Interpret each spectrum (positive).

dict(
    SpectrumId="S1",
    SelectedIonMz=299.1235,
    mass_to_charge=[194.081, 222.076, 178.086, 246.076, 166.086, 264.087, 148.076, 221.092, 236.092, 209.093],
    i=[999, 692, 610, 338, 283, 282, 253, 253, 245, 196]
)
Best ion formula, uncertain: C13H19N2O6+. Estimated probability 0.81. RT = 0.7 min.
Peaks:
  264.087 C13H14NO5+ loss of H2O + NH3
  246.076 C13H12NO4+ loss of 2 H2O + NH3
  236.092 C12H14NO4+ loss of CH5NO2
  222.076 C11H12NO4+ loss of C2H7NO2
  221.092 C11H13N2O3+ loss of C2H6O3
  209.093 C10H13N2O3+ loss of C3H6O3
  194.081 C10H12NO3+ loss of C3H7NO3
  178.086 C10H12NO2+ loss of C3H7NO4
  166.086 C9H12NO2+ loss of C4H7NO4
  148.076 C9H10NO+ loss of C4H9NO5

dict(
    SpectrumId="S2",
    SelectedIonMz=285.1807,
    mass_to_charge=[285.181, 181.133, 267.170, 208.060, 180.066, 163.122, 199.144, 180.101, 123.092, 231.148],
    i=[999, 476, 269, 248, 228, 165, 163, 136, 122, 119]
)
Neutral losses: H2O to 267.170, 3 H2O to 231.148. Small ions: 163.122 C10H15N2+, 123.092 C7H11N2+. RT = 0.6 min

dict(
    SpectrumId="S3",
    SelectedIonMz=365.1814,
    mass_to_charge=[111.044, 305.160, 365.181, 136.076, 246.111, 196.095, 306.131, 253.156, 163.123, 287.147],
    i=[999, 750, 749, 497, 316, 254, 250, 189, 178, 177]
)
Best ion formula, uncertain: C17H25N4O5+. Estimated probability 0.56. RT = 1.3 min.
Peaks:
  365.181 C17H25N4O5+ (precursor)
  305.160 C15H21N4O3+ loss of C2H4O2
  253.156 C13H21N2O3+ loss of C4H4N2O2
  163.123 C10H15N2+
  136.076 C8H10NO+
  111.044 C6H7O2+

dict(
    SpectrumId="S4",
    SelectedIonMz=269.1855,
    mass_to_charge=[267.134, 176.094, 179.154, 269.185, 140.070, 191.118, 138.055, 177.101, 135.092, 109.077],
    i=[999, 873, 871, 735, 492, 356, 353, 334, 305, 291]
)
Small ions: 109.077 C6H9N2+. RT = 0.7 min

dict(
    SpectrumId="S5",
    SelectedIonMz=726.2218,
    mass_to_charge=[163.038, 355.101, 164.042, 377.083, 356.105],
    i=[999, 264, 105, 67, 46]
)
[2M+NH4]+ of C16H18O9; a weak lead is Chlorogenic Acid, O=C(C=Cc1ccc(O)c(O)c1)OC1CC(O)(C(=O)O)CC(O)C1O or something close to it. Another ion of the same compound would help confirm this. Estimated probability 0.52. RT = 2.0 min.
Peaks:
  355.101 C16H19O9+
  163.038 C9H7O3+

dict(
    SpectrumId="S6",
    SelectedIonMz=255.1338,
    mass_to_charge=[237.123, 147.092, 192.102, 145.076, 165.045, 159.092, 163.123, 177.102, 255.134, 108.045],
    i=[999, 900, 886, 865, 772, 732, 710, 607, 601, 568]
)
Likely formula C12H18N2O4 ([M+H]+, ion C12H19N2O4+). Estimated probability 0.80. RT = 0.7 min.
Peaks:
  255.134 C12H19N2O4+ (precursor)
  237.123 C12H17N2O3+ loss of H2O
  192.102 C11H14NO2+ loss of CH5NO2
  177.102 C10H13N2O+ loss of C2H6O3
  163.123 C10H15N2+ loss of C2H4O4
  159.092 C10H11N2+ loss of C2H8O4
  147.092 C9H11N2+ loss of C3H8O4
  145.076 C9H9N2+ loss of C3H10O4
  108.045 C6H6NO+ loss of C6H13NO3

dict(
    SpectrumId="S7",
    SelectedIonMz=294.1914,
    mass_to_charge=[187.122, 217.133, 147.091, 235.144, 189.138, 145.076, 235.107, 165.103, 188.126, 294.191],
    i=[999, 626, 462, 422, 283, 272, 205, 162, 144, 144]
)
Likely formula C14H23N5O2 ([M+H]+, ion C14H24N5O2+). This scan alone may not settle the call. Estimated probability 0.77. RT = 1.6 min.
Peaks:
  294.191 C14H24N5O2+ (precursor)
  235.144 C13H19N2O2+ loss of CH5N3
  217.133 C13H17N2O+ loss of CH7N3O
  189.138 C12H17N2+ loss of C2H7N3O2
  187.122 C12H15N2+ loss of C2H9N3O2
  165.103 C9H13N2O+ loss of C5H11N3O
  147.091 C9H11N2+ loss of C5H13N3O2
  145.076 C9H9N2+ loss of C5H15N3O2

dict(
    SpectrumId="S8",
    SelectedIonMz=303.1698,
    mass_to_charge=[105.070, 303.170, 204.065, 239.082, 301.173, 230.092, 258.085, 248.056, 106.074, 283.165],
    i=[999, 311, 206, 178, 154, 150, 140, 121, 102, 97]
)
Best ion formula, uncertain: C17H23N2O3+. Estimated probability 0.56. RT = 1.0 min.
Peaks:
  303.170 C17H23N2O3+ (precursor)
  204.065 C11H10NO3+ loss of C6H13N
  105.070 C8H9+ loss of C9H14N2O3

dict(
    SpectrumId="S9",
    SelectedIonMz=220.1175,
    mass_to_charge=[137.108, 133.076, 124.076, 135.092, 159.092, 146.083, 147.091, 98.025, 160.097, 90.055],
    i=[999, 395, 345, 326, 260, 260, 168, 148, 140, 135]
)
Composition C9H18NO5+; not identified further. Some main peaks are unassigned, so the spectrum may be mixed. RT = 0.6 min

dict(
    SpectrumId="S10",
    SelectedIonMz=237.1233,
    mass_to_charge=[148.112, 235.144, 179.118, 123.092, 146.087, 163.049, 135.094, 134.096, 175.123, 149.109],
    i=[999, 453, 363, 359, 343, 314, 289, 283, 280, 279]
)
Likely formula C12H16N2O3 ([M+H]+, ion C12H17N2O3+). Estimated probability 0.75. RT = 0.8 min.
Peaks:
  179.118 C10H15N2O+ loss of C2H2O2
  175.123 C11H15N2+ loss of CH2O3
  163.049 C8H7N2O2+ loss of C4H10O
  148.112 C10H14N+ loss of C2H3NO3
  134.096 C9H12N+ loss of C3H5NO3
  123.092 C7H11N2+ loss of C5H6O3

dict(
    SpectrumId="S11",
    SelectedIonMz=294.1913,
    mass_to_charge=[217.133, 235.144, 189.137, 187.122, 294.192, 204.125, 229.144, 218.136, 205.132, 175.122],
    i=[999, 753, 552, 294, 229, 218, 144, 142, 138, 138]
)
Likely formula C14H23N5O2 ([M+H]+, ion C14H24N5O2+). This scan alone may not settle the call. Estimated probability 0.85. RT = 1.8 min.
Peaks:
  294.192 C14H24N5O2+ (precursor)
  235.144 C13H19N2O2+ loss of CH5N3
  229.144 C13H17N4+ loss of CH7NO2
  217.133 C13H17N2O+ loss of CH7N3O
  204.125 C10H14N5+ loss of C4H10O2
  189.137 C12H17N2+ loss of C2H7N3O2
  187.122 C12H15N2+ loss of C2H9N3O2
  175.122 C11H15N2+ loss of C3H9N3O2

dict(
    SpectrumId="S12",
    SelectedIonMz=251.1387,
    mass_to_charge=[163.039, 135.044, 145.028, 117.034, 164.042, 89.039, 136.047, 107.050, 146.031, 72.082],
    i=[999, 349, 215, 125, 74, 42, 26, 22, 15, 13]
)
Likely Caffeoyl putrescin, NCCCCNC(=O)C=Cc1ccc(O)c(O)c1 (C13H18N2O3, [M+H]+). Likely class: Cinnamic acids and derivatives. Estimated probability 0.88. RT = 0.7 min.
Peaks:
  163.039 C9H7O3+ caffeoyl acylium
  135.044 C8H7O2+ (*C=Cc1ccc(O)c(O)c1)
  117.034 C8H5O+ loss of C5H14N2O2
  89.039 C7H5+ loss of C6H14N2O3
Structure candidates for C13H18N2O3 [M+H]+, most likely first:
  Caffeoyl putrescin, NCCCCNC(=O)C=Cc1ccc(O)c(O)c1 88%
  other 12%

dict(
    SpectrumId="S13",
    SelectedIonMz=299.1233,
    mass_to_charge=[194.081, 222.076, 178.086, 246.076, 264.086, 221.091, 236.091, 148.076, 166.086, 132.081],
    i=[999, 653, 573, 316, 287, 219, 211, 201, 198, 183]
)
Best ion formula, uncertain: C13H19N2O6+. Estimated probability 0.81. RT = 0.9 min.
Peaks:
  264.086 C13H14NO5+ loss of H2O + NH3
  246.076 C13H12NO4+ loss of 2 H2O + NH3
  236.091 C12H14NO4+ loss of CH5NO2
  222.076 C11H12NO4+ loss of C2H7NO2
  221.091 C11H13N2O3+ loss of C2H6O3
  194.081 C10H12NO3+ loss of C3H7NO3
  178.086 C10H12NO2+ loss of C3H7NO4
  166.086 C9H12NO2+ loss of C4H7NO4
  148.076 C9H10NO+ loss of C4H9NO5
  132.081 C9H10N+ loss of C4H9NO6

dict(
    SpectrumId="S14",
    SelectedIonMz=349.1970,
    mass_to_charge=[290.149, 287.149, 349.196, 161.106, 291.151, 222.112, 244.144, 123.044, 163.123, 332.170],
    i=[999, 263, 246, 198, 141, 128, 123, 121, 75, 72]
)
Ranked ion formulas (unconfirmed): C15H29N2O7+, score 0.58. Under C15H29N2O7+: main product ions: 332.170 C15H26NO7+, 287.149 C14H23O6+, 222.112 C12H16NO3+, 163.123 C10H15N2+, 161.106 C10H13N2+, 123.044 C7H7O2+. RT = 1.7 min

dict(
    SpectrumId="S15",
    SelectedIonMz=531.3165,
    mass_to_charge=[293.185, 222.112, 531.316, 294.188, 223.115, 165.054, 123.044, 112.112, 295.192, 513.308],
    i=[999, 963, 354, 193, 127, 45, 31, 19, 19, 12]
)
Likely Kukoamine A, O=C(CCc1ccc(O)c(O)c1)NCCCNCCCCNCCCNC(=O)CCc1ccc(O)c(O)c1 (C28H42N4O6, [M+H]+). Likely class: Phenols. Estimated probability 0.80. RT = 1.5 min.
Peaks:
  531.316 C28H43N4O6+ (precursor)
  293.185 C16H25N2O3+ (*CCCCNCCCNC(=O)CCc1ccc(O)c(O)c1)
  222.112 C12H16NO3+ (*CCCNC(=O)CCc1ccc(O)c(O)c1)
  165.054 C9H9O3+ (*C(=O)CCc1ccc(O)c(O)c1)
Structure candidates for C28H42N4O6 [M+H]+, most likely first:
  Kukoamine A, O=C(CCc1ccc(O)c(O)c1)NCCCNCCCCNCCCNC(=O)CCc1ccc(O)c(O)c1 80%
  Kukoamine B, NCCCN(CCCCNCCCNC(=O)CCc1ccc(O)c(O)c1)C(=O)CCc1ccc(O)c(O)c1 14%
  other 6%

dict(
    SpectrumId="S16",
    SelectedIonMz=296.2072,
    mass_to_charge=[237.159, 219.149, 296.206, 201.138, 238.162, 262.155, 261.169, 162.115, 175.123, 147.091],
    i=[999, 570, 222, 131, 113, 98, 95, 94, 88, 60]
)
Best ion formula, uncertain: C14H26N5O2+. Estimated probability 0.51. RT = 1.6 min.
Peaks:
  296.206 C14H26N5O2+ (precursor)
  261.169 C14H21N4O+ loss of H2O + NH3
  237.159 C13H21N2O2+ loss of CH5N3
  219.149 C13H19N2O+ loss of CH7N3O
  201.138 C13H17N2+ loss of CH9N3O2
  175.123 C11H15N2+ loss of C3H11N3O2
  147.091 C9H11N2+ loss of C5H15N3O2

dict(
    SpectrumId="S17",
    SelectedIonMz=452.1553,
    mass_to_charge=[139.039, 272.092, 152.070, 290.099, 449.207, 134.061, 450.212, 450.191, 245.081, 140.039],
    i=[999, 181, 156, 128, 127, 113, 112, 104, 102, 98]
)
Best ion formula, uncertain: C21H26NO10+. Likely class: Flavonoids. Estimated probability 0.83. RT = 1.1 min.
Peaks:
  272.092 C15H14NO4+ loss of C6H12O6
  245.081 C14H13O4+
  152.070 C8H10NO2+
  139.039 C7H7O3+
  134.061 C8H8NO+

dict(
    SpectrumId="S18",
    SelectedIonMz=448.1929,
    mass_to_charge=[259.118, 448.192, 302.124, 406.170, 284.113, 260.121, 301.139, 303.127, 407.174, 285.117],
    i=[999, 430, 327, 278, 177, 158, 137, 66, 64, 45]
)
Tentatively NC1=NC2NCC(CNc3ccc(C(=O)NC(CCC(=O)O)C(=O)O)cc3)NC2C(=O)N1 (C19H25N7O6, [M+H]+). Estimated probability 0.58. RT = 1.8 min.
Peaks:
  448.192 C19H26N7O6+ (precursor)
  406.170 C18H24N5O6+ loss of CH2N2
  302.124 C14H16N5O3+ loss of C5H10N2O3
Structure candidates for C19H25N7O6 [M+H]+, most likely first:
  NC1=NC2NCC(CNc3ccc(C(=O)NC(CCC(=O)O)C(=O)O)cc3)NC2C(=O)N1 58%
  other 42%

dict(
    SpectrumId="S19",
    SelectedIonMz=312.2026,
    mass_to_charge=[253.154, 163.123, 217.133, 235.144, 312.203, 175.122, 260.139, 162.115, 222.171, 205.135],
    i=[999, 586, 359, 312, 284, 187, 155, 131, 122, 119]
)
Best ion formula, uncertain: C14H26N5O3+. Estimated probability 0.59. RT = 0.8 min.
Peaks:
  312.203 C14H26N5O3+ (precursor)
  253.154 C13H21N2O3+ loss of CH5N3
  235.144 C13H19N2O2+ loss of CH7N3O
  222.171 C11H20N5+ loss of C3H6O3
  217.133 C13H17N2O+ loss of CH9N3O2
  205.135 C12H17N2O+ loss of C2H9N3O2
  175.122 C11H15N2+ loss of C3H11N3O3
  163.123 C10H15N2+ loss of C4H11N3O3

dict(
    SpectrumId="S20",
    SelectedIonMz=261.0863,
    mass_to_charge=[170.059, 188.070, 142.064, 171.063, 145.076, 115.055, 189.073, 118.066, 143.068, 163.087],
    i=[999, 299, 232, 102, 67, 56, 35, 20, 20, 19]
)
Tentatively O=C(O)C1Cc2c([nH]c3ccccc23)C(C(=O)O)N1 (C13H12N2O4, [M+H]+). Estimated probability 0.59. RT = 1.7 min.
Peaks:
  188.070 C11H10NO2+ loss of C2H3NO2
  170.059 C11H8NO+ loss of C2H5NO3
  145.076 C9H9N2+ loss of C4H4O4
  142.064 C10H8N+ loss of C3H5NO4
  115.055 C9H7+ loss of C4H6N2O4
Structure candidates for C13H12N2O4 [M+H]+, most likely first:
  O=C(O)C1Cc2c([nH]c3ccccc23)C(C(=O)O)N1 59%
  other 41%

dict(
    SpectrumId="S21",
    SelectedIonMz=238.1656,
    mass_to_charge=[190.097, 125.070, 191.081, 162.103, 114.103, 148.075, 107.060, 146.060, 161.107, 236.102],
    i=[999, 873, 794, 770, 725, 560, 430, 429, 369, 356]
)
Best ion formula, uncertain: C11H20N5O+. This spectrum alone may not be enough to confirm it. RT = 1.0 min

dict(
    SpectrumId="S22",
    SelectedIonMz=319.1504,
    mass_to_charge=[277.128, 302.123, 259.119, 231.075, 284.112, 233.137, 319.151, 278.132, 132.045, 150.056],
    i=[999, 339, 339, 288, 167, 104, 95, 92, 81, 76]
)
Best ion formula, uncertain: C14H19N6O3+. This scan alone may not settle the call. Estimated probability 0.74. RT = 1.9 min.
Peaks:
  319.151 C14H19N6O3+ (precursor)
  302.123 C14H16N5O3+ loss of NH3
  284.112 C14H14N5O2+ loss of H2O + NH3
  277.128 C13H17N4O3+ loss of CH2N2
  259.119 C13H15N4O2+ loss of CH4N2O
  231.075 C12H11N2O3+ loss of C2H8N4
  132.045 C8H6NO+ loss of C6H13N5O2

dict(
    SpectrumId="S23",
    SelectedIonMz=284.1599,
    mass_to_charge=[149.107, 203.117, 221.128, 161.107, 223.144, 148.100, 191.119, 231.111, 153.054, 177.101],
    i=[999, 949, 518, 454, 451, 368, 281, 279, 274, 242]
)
Best ion formula, uncertain: C13H22N3O4+. This scan alone may not settle the call. Estimated probability 0.88. RT = 0.7 min.
Peaks:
  231.111 C13H15N2O2+ loss of 2 H2O + NH3
  223.144 C12H19N2O2+ loss of CH3NO2
  221.128 C12H17N2O2+ loss of CH5NO2
  203.117 C12H15N2O+ loss of CH7NO3
  191.119 C11H15N2O+ loss of C2H7NO3
  177.101 C10H13N2O+ loss of C3H9NO3
  161.107 C10H13N2+ loss of C3H9NO4
  153.054 C8H9O3+ loss of C5H13N3O
  149.107 C9H13N2+ loss of C4H9NO4

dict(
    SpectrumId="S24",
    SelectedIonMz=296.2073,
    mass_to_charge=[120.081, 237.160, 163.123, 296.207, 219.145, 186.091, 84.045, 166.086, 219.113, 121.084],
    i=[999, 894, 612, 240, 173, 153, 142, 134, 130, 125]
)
Small ions: 120.081 C8H10N+, 84.045 C4H6NO+. Often a marker: 120.081 (phenylalanine immonium); isomers are possible. RT = 1.4 min

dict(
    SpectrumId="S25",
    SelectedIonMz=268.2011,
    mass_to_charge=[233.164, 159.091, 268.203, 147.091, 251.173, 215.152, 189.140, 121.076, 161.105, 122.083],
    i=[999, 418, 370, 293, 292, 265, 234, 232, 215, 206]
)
Likely formula C14H22N2O2 ([M+NH4]+, ion C14H26N3O2+). This scan alone may not settle the call. Estimated probability 0.82. RT = 1.3 min.
Peaks:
  268.203 C14H26N3O2+ (precursor)
  251.173 C14H23N2O2+ loss of NH3
  233.164 C14H21N2O+ loss of H2O + NH3
  147.091 C9H11N2+ loss of C5H15NO2
  121.076 C7H9N2+ loss of C7H17NO2

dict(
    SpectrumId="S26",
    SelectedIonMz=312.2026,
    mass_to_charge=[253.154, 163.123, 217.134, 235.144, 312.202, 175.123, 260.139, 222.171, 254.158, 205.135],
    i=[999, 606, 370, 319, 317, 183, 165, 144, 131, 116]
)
Best ion formula, uncertain: C14H26N5O3+. Estimated probability 0.59. RT = 0.8 min.
Peaks:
  312.202 C14H26N5O3+ (precursor)
  253.154 C13H21N2O3+ loss of CH5N3
  235.144 C13H19N2O2+ loss of CH7N3O
  222.171 C11H20N5+ loss of C3H6O3
  217.134 C13H17N2O+ loss of CH9N3O2
  175.123 C11H15N2+ loss of C3H11N3O3
  163.123 C10H15N2+ loss of C4H11N3O3

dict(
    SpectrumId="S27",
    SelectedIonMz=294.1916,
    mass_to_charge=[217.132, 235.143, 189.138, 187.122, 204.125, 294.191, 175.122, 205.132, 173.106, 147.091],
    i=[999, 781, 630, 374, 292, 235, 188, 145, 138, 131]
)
Likely formula C14H23N5O2 ([M+H]+, ion C14H24N5O2+). This scan alone may not settle the call. Estimated probability 0.85. RT = 1.9 min.
Peaks:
  294.191 C14H24N5O2+ (precursor)
  235.143 C13H19N2O2+ loss of CH5N3
  217.132 C13H17N2O+ loss of CH7N3O
  204.125 C10H14N5+ loss of C4H10O2
  189.138 C12H17N2+ loss of C2H7N3O2
  187.122 C12H15N2+ loss of C2H9N3O2
  175.122 C11H15N2+ loss of C3H9N3O2
  173.106 C11H13N2+ loss of C3H11N3O2
  147.091 C9H11N2+ loss of C5H13N3O2

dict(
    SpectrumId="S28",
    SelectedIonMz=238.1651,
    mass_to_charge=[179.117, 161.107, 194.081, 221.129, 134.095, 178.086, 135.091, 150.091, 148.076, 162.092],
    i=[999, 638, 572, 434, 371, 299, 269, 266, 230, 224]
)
Small ions: 161.107 C10H13N2+. RT = 0.8 min

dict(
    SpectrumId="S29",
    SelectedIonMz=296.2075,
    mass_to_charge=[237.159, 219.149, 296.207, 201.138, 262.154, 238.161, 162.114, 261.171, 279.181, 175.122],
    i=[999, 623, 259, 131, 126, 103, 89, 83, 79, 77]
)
Best ion formula, uncertain: C14H26N5O2+. Estimated probability 0.51. RT = 1.5 min.
Peaks:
  296.207 C14H26N5O2+ (precursor)
  279.181 C14H23N4O2+ loss of NH3
  261.171 C14H21N4O+ loss of H2O + NH3
  237.159 C13H21N2O2+ loss of CH5N3
  219.149 C13H19N2O+ loss of CH7N3O
  201.138 C13H17N2+ loss of CH9N3O2
  175.122 C11H15N2+ loss of C3H11N3O2

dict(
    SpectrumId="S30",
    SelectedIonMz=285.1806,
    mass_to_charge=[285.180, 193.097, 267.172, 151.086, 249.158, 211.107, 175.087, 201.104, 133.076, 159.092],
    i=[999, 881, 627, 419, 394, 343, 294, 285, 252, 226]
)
Best ion formula, uncertain: C14H25N2O4+. Estimated probability 0.70. RT = 1.2 min.
Peaks:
  285.180 C14H25N2O4+ (precursor)
  267.172 C14H23N2O3+ loss of H2O
  249.158 C14H21N2O2+ loss of 2 H2O
  211.107 C10H15N2O3+ loss of C4H10O
  151.086 C8H11N2O+ loss of C6H14O3
  133.076 C8H9N2+ loss of C6H16O4

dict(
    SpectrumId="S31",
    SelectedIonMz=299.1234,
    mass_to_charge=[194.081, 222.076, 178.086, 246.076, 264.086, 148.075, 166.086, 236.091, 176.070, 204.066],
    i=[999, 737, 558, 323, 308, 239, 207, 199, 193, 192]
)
Best ion formula, uncertain: C13H19N2O6+. Estimated probability 0.81. RT = 0.7 min.
Peaks:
  264.086 C13H14NO5+ loss of H2O + NH3
  246.076 C13H12NO4+ loss of 2 H2O + NH3
  236.091 C12H14NO4+ loss of CH5NO2
  222.076 C11H12NO4+ loss of C2H7NO2
  204.066 C11H10NO3+ loss of C2H9NO3
  194.081 C10H12NO3+ loss of C3H7NO3
  178.086 C10H12NO2+ loss of C3H7NO4
  176.070 C10H10NO2+ loss of C3H9NO4
  166.086 C9H12NO2+ loss of C4H7NO4
  148.075 C9H10NO+ loss of C4H9NO5

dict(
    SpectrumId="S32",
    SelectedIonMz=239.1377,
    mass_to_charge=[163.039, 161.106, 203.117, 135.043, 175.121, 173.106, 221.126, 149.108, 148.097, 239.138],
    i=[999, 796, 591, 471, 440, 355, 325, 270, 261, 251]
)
Likely formula C12H18N2O3 ([M+H]+, ion C12H19N2O3+). Estimated probability 0.92. RT = 2.1 min.
Peaks:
  239.138 C12H19N2O3+ (precursor)
  203.117 C12H15N2O+ loss of 2 H2O
  173.106 C11H13N2+ loss of CH6O3
  161.106 C10H13N2+ loss of C2H6O3
  149.108 C9H13N2+ loss of C3H6O3
  148.097 C6H14NO3+ loss of C6H5N
  135.043 C8H7O2+ loss of C4H12N2O
Structure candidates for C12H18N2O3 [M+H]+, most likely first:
  OCC(O)C(O)Cc1cnc2c(n1)CCCC2 (in silico) 13%
  Cc1cc(C2CC(O)C(CO)O2)c(C)nc1N 4%
  other 83%

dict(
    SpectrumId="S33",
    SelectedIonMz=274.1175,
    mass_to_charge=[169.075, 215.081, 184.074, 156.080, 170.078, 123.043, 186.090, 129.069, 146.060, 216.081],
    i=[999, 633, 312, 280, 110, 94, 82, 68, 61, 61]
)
Ranked ion formulas (unconfirmed): C14H16N3O3+, score 0.72. The first would be C14H15N3O3 as [M+H]+. Under C14H16N3O3+: fragment formulas: 215.081 C12H11N2O2+, 186.090 C12H12NO+, 184.074 C12H10NO+, 169.075 C11H9N2+, 156.080 C11H10N+, 146.060 C9H8NO+, 129.069 C10H9+, 123.043 C7H7O2+. RT = 1.7 min

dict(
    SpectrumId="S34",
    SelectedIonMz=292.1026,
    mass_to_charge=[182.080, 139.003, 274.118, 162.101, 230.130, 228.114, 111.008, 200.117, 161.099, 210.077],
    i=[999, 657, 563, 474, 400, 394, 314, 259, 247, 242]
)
Composition C11H18NO8+; not identified further. This scan alone may not settle the call. Some main peaks are unassigned, so the spectrum may be mixed. RT = 1.0 min

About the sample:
Source: Solanum tuberosum
Instrument: maXis
Preparation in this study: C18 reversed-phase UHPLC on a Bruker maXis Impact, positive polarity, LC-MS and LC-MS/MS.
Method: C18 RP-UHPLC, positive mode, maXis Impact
Study: Food potato 2018
Repository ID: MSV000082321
